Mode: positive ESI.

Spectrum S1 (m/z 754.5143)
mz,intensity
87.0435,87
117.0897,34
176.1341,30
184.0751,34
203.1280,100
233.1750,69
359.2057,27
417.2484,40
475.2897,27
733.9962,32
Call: Low-mass fragments fit 87.0435 C4H7O2+. Eluted at 513 s.

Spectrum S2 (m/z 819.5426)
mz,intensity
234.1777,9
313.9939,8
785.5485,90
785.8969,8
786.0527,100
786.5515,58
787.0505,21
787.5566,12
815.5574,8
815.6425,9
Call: Unassigned. Eluted at 571 s.

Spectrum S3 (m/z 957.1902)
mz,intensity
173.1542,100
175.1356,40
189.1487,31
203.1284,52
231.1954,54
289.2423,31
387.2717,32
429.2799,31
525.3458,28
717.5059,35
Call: Not annotated. Eluted at 574 s.

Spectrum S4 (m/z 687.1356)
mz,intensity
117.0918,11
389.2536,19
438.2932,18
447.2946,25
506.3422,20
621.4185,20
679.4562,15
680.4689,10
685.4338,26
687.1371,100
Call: Low-mass fragments fit 117.0918 C6H13O2+. Eluted at 588 s.

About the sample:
Sample origin: Homo sapiens
Instrument: maXis
Clinical group: transplant recipients, chronic illness
Material: axilla skin swab
Treatment: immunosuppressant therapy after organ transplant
Extract: methanol 100%
Side: Left
Time: clinic visit
Method: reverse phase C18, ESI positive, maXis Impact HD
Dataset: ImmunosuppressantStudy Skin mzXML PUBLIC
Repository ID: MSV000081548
